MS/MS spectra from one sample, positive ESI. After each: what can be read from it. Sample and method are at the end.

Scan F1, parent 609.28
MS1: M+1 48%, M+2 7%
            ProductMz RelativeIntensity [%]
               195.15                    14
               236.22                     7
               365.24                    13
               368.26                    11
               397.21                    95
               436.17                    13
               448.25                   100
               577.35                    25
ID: Ion formula probably C33H41N2O9+. The call may need more than this one scan. RT 1300 s. CE 35.
Candidates for C33H40N2O9 [M+H]+, with the chance of each: Reserpine, COC(=O)C1C2CC3c4[nH]c5cc(OC)ccc5c4CCN3CC2CC(OC(=O)c2cc(OC)c(OC)c(OC)c2)C1OC (51%) | Methoserpidine, COC(=O)C1C2CC3c4[nH]c5ccc(OC)cc5c4CCN3CC2CC(OC(=O)c2cc(OC)c(OC)c(OC)c2)C1OC (6%) | something else (43%)

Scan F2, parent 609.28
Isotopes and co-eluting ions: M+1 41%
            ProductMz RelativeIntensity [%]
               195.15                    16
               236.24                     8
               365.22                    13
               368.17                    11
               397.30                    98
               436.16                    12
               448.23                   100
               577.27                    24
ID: Ion formula probably C33H41N2O9+. The call may need more than this one scan. RT 1301 s. CE 35.

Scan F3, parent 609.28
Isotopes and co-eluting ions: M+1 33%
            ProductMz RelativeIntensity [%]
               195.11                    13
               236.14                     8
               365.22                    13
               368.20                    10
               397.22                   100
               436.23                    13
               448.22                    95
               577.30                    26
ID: [M+H]+ of C33H40N2O9; best candidate, uncertain: Reserpine, COC(=O)C1C2CC3c4[nH]c5cc(OC)ccc5c4CCN3CC2CC(OC(=O)c2cc(OC)c(OC)c(OC)c2)C1OC. The call may need more than this one scan. RT 1330 s. CE 35.
Candidates for C33H40N2O9 [M+H]+, with the chance of each: Reserpine, COC(=O)C1C2CC3c4[nH]c5cc(OC)ccc5c4CCN3CC2CC(OC(=O)c2cc(OC)c(OC)c(OC)c2)C1OC (51%) | Methoserpidine, COC(=O)C1C2CC3c4[nH]c5ccc(OC)cc5c4CCN3CC2CC(OC(=O)c2cc(OC)c(OC)c(OC)c2)C1OC (7%) | something else (42%)

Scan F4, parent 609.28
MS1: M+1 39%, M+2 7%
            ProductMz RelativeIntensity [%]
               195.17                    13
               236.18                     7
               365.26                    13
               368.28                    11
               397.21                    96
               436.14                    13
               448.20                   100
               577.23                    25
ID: Ion formula probably C33H41N2O9+. The call may need more than this one scan. RT 1346 s. CE 35.
Candidates for C33H40N2O9 [M+H]+, with the chance of each: Reserpine, COC(=O)C1C2CC3c4[nH]c5cc(OC)ccc5c4CCN3CC2CC(OC(=O)c2cc(OC)c(OC)c(OC)c2)C1OC (51%) | Methoserpidine, COC(=O)C1C2CC3c4[nH]c5ccc(OC)cc5c4CCN3CC2CC(OC(=O)c2cc(OC)c(OC)c(OC)c2)C1OC (6%) | something else (43%)

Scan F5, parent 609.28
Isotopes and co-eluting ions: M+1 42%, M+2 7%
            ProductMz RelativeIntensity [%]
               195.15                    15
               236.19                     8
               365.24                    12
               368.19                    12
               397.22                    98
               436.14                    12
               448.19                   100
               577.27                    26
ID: Ion formula probably C33H41N2O9+. The call may need more than this one scan. RT 1349 s. CE 35.
Candidates for C33H40N2O9 [M+H]+, with the chance of each: Reserpine, COC(=O)C1C2CC3c4[nH]c5cc(OC)ccc5c4CCN3CC2CC(OC(=O)c2cc(OC)c(OC)c(OC)c2)C1OC (51%) | Methoserpidine, COC(=O)C1C2CC3c4[nH]c5ccc(OC)cc5c4CCN3CC2CC(OC(=O)c2cc(OC)c(OC)c(OC)c2)C1OC (6%) | something else (43%)

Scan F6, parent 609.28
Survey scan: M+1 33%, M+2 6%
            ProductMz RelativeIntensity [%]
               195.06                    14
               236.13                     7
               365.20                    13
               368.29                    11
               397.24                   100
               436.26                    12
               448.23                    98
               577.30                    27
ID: [M+H]+ of C33H40N2O9; best candidate, uncertain: Reserpine, COC(=O)C1C2CC3c4[nH]c5cc(OC)ccc5c4CCN3CC2CC(OC(=O)c2cc(OC)c(OC)c(OC)c2)C1OC. The call may need more than this one scan. RT 1350 s. CE 35.
Candidates for C33H40N2O9 [M+H]+, with the chance of each: Reserpine, COC(=O)C1C2CC3c4[nH]c5cc(OC)ccc5c4CCN3CC2CC(OC(=O)c2cc(OC)c(OC)c(OC)c2)C1OC (50%) | Methoserpidine, COC(=O)C1C2CC3c4[nH]c5ccc(OC)cc5c4CCN3CC2CC(OC(=O)c2cc(OC)c(OC)c(OC)c2)C1OC (7%) | something else (43%)

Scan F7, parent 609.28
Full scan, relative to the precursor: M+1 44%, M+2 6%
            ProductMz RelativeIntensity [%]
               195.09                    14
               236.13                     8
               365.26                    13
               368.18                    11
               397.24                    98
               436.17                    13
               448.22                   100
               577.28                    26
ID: Ion formula probably C33H41N2O9+. The call may need more than this one scan. RT 1353 s. CE 35.
Candidates for C33H40N2O9 [M+H]+, with the chance of each: Reserpine, COC(=O)C1C2CC3c4[nH]c5cc(OC)ccc5c4CCN3CC2CC(OC(=O)c2cc(OC)c(OC)c(OC)c2)C1OC (51%) | Methoserpidine, COC(=O)C1C2CC3c4[nH]c5ccc(OC)cc5c4CCN3CC2CC(OC(=O)c2cc(OC)c(OC)c(OC)c2)C1OC (6%) | something else (43%)

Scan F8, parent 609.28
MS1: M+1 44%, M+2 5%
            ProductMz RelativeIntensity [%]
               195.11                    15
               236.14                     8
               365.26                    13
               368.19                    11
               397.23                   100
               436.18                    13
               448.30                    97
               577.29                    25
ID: Ion formula probably C33H41N2O9+. The call may need more than this one scan. RT 1357 s. CE 35.
Candidates for C33H40N2O9 [M+H]+, with the chance of each: Reserpine, COC(=O)C1C2CC3c4[nH]c5cc(OC)ccc5c4CCN3CC2CC(OC(=O)c2cc(OC)c(OC)c(OC)c2)C1OC (51%) | Methoserpidine, COC(=O)C1C2CC3c4[nH]c5ccc(OC)cc5c4CCN3CC2CC(OC(=O)c2cc(OC)c(OC)c(OC)c2)C1OC (6%) | something else (43%)

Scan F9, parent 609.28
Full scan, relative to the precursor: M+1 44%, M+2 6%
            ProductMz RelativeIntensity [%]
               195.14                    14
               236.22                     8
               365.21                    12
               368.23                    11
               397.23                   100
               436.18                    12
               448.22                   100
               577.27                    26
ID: Ion formula probably C33H41N2O9+. The call may need more than this one scan. RT 1358 s. CE 35.
Candidates for C33H40N2O9 [M+H]+, with the chance of each: Reserpine, COC(=O)C1C2CC3c4[nH]c5cc(OC)ccc5c4CCN3CC2CC(OC(=O)c2cc(OC)c(OC)c(OC)c2)C1OC (51%) | Methoserpidine, COC(=O)C1C2CC3c4[nH]c5ccc(OC)cc5c4CCN3CC2CC(OC(=O)c2cc(OC)c(OC)c(OC)c2)C1OC (6%) | something else (43%)

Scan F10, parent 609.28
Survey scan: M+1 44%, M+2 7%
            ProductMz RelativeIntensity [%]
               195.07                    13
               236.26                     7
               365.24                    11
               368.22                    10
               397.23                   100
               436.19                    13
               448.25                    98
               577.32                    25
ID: [M+H]+ of C33H40N2O9; best candidate, uncertain: Reserpine, COC(=O)C1C2CC3c4[nH]c5cc(OC)ccc5c4CCN3CC2CC(OC(=O)c2cc(OC)c(OC)c(OC)c2)C1OC. The call may need more than this one scan. RT 1361 s. CE 35.
Candidates for C33H40N2O9 [M+H]+, with the chance of each: Reserpine, COC(=O)C1C2CC3c4[nH]c5cc(OC)ccc5c4CCN3CC2CC(OC(=O)c2cc(OC)c(OC)c(OC)c2)C1OC (52%) | Methoserpidine, COC(=O)C1C2CC3c4[nH]c5ccc(OC)cc5c4CCN3CC2CC(OC(=O)c2cc(OC)c(OC)c(OC)c2)C1OC (7%) | something else (41%)

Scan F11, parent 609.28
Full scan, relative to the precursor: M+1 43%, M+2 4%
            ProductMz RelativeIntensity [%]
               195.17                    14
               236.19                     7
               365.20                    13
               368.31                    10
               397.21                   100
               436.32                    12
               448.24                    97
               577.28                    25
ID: Ion formula probably C33H41N2O9+. The call may need more than this one scan. RT 1363 s. CE 35.
Candidates for C33H40N2O9 [M+H]+, with the chance of each: Reserpine, COC(=O)C1C2CC3c4[nH]c5cc(OC)ccc5c4CCN3CC2CC(OC(=O)c2cc(OC)c(OC)c(OC)c2)C1OC (51%) | Methoserpidine, COC(=O)C1C2CC3c4[nH]c5ccc(OC)cc5c4CCN3CC2CC(OC(=O)c2cc(OC)c(OC)c(OC)c2)C1OC (6%) | something else (43%)

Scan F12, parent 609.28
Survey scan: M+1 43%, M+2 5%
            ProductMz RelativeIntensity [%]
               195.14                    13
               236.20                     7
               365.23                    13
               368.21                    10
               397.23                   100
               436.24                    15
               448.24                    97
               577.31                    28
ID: Ion formula probably C33H41N2O9+. The call may need more than this one scan. RT 1365 s. CE 35.

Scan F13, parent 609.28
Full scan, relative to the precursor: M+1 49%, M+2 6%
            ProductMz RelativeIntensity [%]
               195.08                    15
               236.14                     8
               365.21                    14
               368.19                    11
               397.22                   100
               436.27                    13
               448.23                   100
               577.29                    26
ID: Ion formula probably C33H41N2O9+. The call may need more than this one scan. RT 1374 s. CE 35.
Candidates for C33H40N2O9 [M+H]+, with the chance of each: Reserpine, COC(=O)C1C2CC3c4[nH]c5cc(OC)ccc5c4CCN3CC2CC(OC(=O)c2cc(OC)c(OC)c(OC)c2)C1OC (51%) | Methoserpidine, COC(=O)C1C2CC3c4[nH]c5ccc(OC)cc5c4CCN3CC2CC(OC(=O)c2cc(OC)c(OC)c(OC)c2)C1OC (6%) | something else (43%)

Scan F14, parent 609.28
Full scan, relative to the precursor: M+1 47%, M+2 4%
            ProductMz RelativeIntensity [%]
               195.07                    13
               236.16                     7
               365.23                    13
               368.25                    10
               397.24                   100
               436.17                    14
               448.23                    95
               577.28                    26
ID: Ion formula probably C33H41N2O9+. The call may need more than this one scan. RT 1376 s. CE 35.

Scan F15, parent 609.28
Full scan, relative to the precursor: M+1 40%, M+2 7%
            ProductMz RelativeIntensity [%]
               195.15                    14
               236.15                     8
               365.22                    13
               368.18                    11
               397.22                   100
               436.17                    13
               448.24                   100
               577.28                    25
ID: [M+H]+ of C33H40N2O9; best candidate, uncertain: Reserpine, COC(=O)C1C2CC3c4[nH]c5cc(OC)ccc5c4CCN3CC2CC(OC(=O)c2cc(OC)c(OC)c(OC)c2)C1OC. The call may need more than this one scan. RT 1383 s. CE 35.
Candidates for C33H40N2O9 [M+H]+, with the chance of each: Reserpine, COC(=O)C1C2CC3c4[nH]c5cc(OC)ccc5c4CCN3CC2CC(OC(=O)c2cc(OC)c(OC)c(OC)c2)C1OC (53%) | Methoserpidine, COC(=O)C1C2CC3c4[nH]c5ccc(OC)cc5c4CCN3CC2CC(OC(=O)c2cc(OC)c(OC)c(OC)c2)C1OC (7%) | something else (40%)

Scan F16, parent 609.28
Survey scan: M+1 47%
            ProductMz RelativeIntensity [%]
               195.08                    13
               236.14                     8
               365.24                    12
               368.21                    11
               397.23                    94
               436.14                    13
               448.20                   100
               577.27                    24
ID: [M+H]+ of C33H40N2O9; best candidate, uncertain: Reserpine, COC(=O)C1C2CC3c4[nH]c5cc(OC)ccc5c4CCN3CC2CC(OC(=O)c2cc(OC)c(OC)c(OC)c2)C1OC. The call may need more than this one scan. RT 1406 s. CE 35.
Candidates for C33H40N2O9 [M+H]+, with the chance of each: Reserpine, COC(=O)C1C2CC3c4[nH]c5cc(OC)ccc5c4CCN3CC2CC(OC(=O)c2cc(OC)c(OC)c(OC)c2)C1OC (51%) | Methoserpidine, COC(=O)C1C2CC3c4[nH]c5ccc(OC)cc5c4CCN3CC2CC(OC(=O)c2cc(OC)c(OC)c(OC)c2)C1OC (7%) | something else (42%)

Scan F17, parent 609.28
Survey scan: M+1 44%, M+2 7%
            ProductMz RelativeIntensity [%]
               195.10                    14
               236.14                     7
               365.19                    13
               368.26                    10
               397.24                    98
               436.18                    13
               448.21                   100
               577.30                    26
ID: Ion formula probably C33H41N2O9+. The call may need more than this one scan. RT 1466 s. CE 35.
Candidates for C33H40N2O9 [M+H]+, with the chance of each: Reserpine, COC(=O)C1C2CC3c4[nH]c5cc(OC)ccc5c4CCN3CC2CC(OC(=O)c2cc(OC)c(OC)c(OC)c2)C1OC (51%) | Methoserpidine, COC(=O)C1C2CC3c4[nH]c5ccc(OC)cc5c4CCN3CC2CC(OC(=O)c2cc(OC)c(OC)c(OC)c2)C1OC (6%) | something else (43%)

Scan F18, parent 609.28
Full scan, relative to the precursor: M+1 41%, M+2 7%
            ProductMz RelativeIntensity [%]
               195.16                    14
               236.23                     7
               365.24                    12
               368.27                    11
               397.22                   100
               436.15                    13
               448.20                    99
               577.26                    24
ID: Ion formula probably C33H41N2O9+. The call may need more than this one scan. RT 1470 s. CE 35.
Candidates for C33H40N2O9 [M+H]+, with the chance of each: Reserpine, COC(=O)C1C2CC3c4[nH]c5cc(OC)ccc5c4CCN3CC2CC(OC(=O)c2cc(OC)c(OC)c(OC)c2)C1OC (50%) | Methoserpidine, COC(=O)C1C2CC3c4[nH]c5ccc(OC)cc5c4CCN3CC2CC(OC(=O)c2cc(OC)c(OC)c(OC)c2)C1OC (6%) | something else (44%)

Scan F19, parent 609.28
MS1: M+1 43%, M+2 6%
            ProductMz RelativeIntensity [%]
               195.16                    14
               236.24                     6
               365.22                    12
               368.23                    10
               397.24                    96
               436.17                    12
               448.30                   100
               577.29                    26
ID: Ion formula probably C33H41N2O9+. The call may need more than this one scan. RT 1472 s. CE 35.
Candidates for C33H40N2O9 [M+H]+, with the chance of each: Reserpine, COC(=O)C1C2CC3c4[nH]c5cc(OC)ccc5c4CCN3CC2CC(OC(=O)c2cc(OC)c(OC)c(OC)c2)C1OC (51%) | Methoserpidine, COC(=O)C1C2CC3c4[nH]c5ccc(OC)cc5c4CCN3CC2CC(OC(=O)c2cc(OC)c(OC)c(OC)c2)C1OC (6%) | something else (43%)

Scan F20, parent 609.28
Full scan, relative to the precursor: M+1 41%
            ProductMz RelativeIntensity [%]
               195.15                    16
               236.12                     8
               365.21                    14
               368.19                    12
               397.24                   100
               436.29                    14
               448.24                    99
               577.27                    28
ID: Ion formula probably C33H41N2O9+. The call may need more than this one scan. RT 1479 s. CE 35.

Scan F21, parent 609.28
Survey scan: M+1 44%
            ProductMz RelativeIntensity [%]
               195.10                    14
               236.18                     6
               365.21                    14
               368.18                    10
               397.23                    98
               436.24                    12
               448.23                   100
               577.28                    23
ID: Ion formula probably C33H41N2O9+. The call may need more than this one scan. RT 1486 s. CE 35.
Candidates for C33H40N2O9 [M+H]+, with the chance of each: Reserpine, COC(=O)C1C2CC3c4[nH]c5cc(OC)ccc5c4CCN3CC2CC(OC(=O)c2cc(OC)c(OC)c(OC)c2)C1OC (51%) | Methoserpidine, COC(=O)C1C2CC3c4[nH]c5ccc(OC)cc5c4CCN3CC2CC(OC(=O)c2cc(OC)c(OC)c(OC)c2)C1OC (6%) | something else (43%)

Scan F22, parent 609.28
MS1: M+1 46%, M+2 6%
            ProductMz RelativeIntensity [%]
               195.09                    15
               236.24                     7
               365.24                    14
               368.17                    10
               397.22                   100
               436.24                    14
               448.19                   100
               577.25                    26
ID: Ion formula probably C33H41N2O9+. The call may need more than this one scan. RT 1488 s. CE 35.
Candidates for C33H40N2O9 [M+H]+, with the chance of each: Reserpine, COC(=O)C1C2CC3c4[nH]c5cc(OC)ccc5c4CCN3CC2CC(OC(=O)c2cc(OC)c(OC)c(OC)c2)C1OC (51%) | Methoserpidine, COC(=O)C1C2CC3c4[nH]c5ccc(OC)cc5c4CCN3CC2CC(OC(=O)c2cc(OC)c(OC)c(OC)c2)C1OC (6%) | something else (43%)

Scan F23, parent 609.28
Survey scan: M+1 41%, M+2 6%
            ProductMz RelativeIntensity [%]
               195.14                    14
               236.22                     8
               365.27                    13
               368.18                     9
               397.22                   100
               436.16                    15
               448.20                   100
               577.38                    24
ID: Ion formula probably C33H41N2O9+. The call may need more than this one scan. RT 1490 s. CE 35.
Candidates for C33H40N2O9 [M+H]+, with the chance of each: Reserpine, COC(=O)C1C2CC3c4[nH]c5cc(OC)ccc5c4CCN3CC2CC(OC(=O)c2cc(OC)c(OC)c(OC)c2)C1OC (50%) | Methoserpidine, COC(=O)C1C2CC3c4[nH]c5ccc(OC)cc5c4CCN3CC2CC(OC(=O)c2cc(OC)c(OC)c(OC)c2)C1OC (6%) | something else (44%)

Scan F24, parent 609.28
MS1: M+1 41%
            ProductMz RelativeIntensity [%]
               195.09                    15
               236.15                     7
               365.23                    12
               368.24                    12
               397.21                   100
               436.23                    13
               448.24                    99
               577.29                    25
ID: [M+H]+ of C33H40N2O9; best candidate, uncertain: Reserpine, COC(=O)C1C2CC3c4[nH]c5cc(OC)ccc5c4CCN3CC2CC(OC(=O)c2cc(OC)c(OC)c(OC)c2)C1OC. The call may need more than this one scan. RT 1492 s. CE 35.
Candidates for C33H40N2O9 [M+H]+, with the chance of each: Reserpine, COC(=O)C1C2CC3c4[nH]c5cc(OC)ccc5c4CCN3CC2CC(OC(=O)c2cc(OC)c(OC)c(OC)c2)C1OC (53%) | Methoserpidine, COC(=O)C1C2CC3c4[nH]c5ccc(OC)cc5c4CCN3CC2CC(OC(=O)c2cc(OC)c(OC)c(OC)c2)C1OC (7%) | something else (40%)

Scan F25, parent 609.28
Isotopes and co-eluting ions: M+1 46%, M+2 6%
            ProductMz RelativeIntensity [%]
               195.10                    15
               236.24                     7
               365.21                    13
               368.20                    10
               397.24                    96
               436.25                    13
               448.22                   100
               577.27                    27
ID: Ion formula probably C33H41N2O9+. The call may need more than this one scan. RT 1493 s. CE 35.
Candidates for C33H40N2O9 [M+H]+, with the chance of each: Reserpine, COC(=O)C1C2CC3c4[nH]c5cc(OC)ccc5c4CCN3CC2CC(OC(=O)c2cc(OC)c(OC)c(OC)c2)C1OC (51%) | Methoserpidine, COC(=O)C1C2CC3c4[nH]c5ccc(OC)cc5c4CCN3CC2CC(OC(=O)c2cc(OC)c(OC)c(OC)c2)C1OC (6%) | something else (43%)

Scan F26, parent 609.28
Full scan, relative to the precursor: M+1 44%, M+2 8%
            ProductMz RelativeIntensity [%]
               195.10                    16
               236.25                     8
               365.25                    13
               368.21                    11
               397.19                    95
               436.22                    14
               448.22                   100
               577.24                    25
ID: Ion formula probably C33H41N2O9+. The call may need more than this one scan. RT 1496 s. CE 35.
Candidates for C33H40N2O9 [M+H]+, with the chance of each: Reserpine, COC(=O)C1C2CC3c4[nH]c5cc(OC)ccc5c4CCN3CC2CC(OC(=O)c2cc(OC)c(OC)c(OC)c2)C1OC (51%) | Methoserpidine, COC(=O)C1C2CC3c4[nH]c5ccc(OC)cc5c4CCN3CC2CC(OC(=O)c2cc(OC)c(OC)c(OC)c2)C1OC (6%) | something else (43%)

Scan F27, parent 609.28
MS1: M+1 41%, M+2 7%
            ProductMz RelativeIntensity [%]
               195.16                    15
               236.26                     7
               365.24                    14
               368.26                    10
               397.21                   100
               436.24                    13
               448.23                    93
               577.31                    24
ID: Ion formula probably C33H41N2O9+. The call may need more than this one scan. RT 1497 s. CE 35.
Candidates for C33H40N2O9 [M+H]+, with the chance of each: Reserpine, COC(=O)C1C2CC3c4[nH]c5cc(OC)ccc5c4CCN3CC2CC(OC(=O)c2cc(OC)c(OC)c(OC)c2)C1OC (51%) | Methoserpidine, COC(=O)C1C2CC3c4[nH]c5ccc(OC)cc5c4CCN3CC2CC(OC(=O)c2cc(OC)c(OC)c(OC)c2)C1OC (6%) | something else (43%)

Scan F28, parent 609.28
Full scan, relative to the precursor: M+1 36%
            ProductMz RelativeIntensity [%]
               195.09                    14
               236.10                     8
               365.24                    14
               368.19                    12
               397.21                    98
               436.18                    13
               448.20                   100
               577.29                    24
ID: [M+H]+ of C33H40N2O9; best candidate, uncertain: Reserpine, COC(=O)C1C2CC3c4[nH]c5cc(OC)ccc5c4CCN3CC2CC(OC(=O)c2cc(OC)c(OC)c(OC)c2)C1OC. The call may need more than this one scan. RT 1499 s. CE 35.
Candidates for C33H40N2O9 [M+H]+, with the chance of each: Reserpine, COC(=O)C1C2CC3c4[nH]c5cc(OC)ccc5c4CCN3CC2CC(OC(=O)c2cc(OC)c(OC)c(OC)c2)C1OC (52%) | Methoserpidine, COC(=O)C1C2CC3c4[nH]c5ccc(OC)cc5c4CCN3CC2CC(OC(=O)c2cc(OC)c(OC)c(OC)c2)C1OC (7%) | something else (41%)

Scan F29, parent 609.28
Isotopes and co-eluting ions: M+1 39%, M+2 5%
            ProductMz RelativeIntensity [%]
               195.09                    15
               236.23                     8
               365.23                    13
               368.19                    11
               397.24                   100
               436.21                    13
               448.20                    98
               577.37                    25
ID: [M+H]+ of C33H40N2O9; best candidate, uncertain: Reserpine, COC(=O)C1C2CC3c4[nH]c5cc(OC)ccc5c4CCN3CC2CC(OC(=O)c2cc(OC)c(OC)c(OC)c2)C1OC. The call may need more than this one scan. RT 1500 s. CE 35.
Candidates for C33H40N2O9 [M+H]+, with the chance of each: Reserpine, COC(=O)C1C2CC3c4[nH]c5cc(OC)ccc5c4CCN3CC2CC(OC(=O)c2cc(OC)c(OC)c(OC)c2)C1OC (52%) | Methoserpidine, COC(=O)C1C2CC3c4[nH]c5ccc(OC)cc5c4CCN3CC2CC(OC(=O)c2cc(OC)c(OC)c(OC)c2)C1OC (7%) | something else (41%)

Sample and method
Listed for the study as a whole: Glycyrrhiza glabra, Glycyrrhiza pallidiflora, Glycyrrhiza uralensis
MS platform: LTQ-FT (Thermo Fisher Scientific)
Run details: isolate: KDRI2022_SE34_GU0001; organism: Glycyrrhiza uralensis; tissue: leaf
Data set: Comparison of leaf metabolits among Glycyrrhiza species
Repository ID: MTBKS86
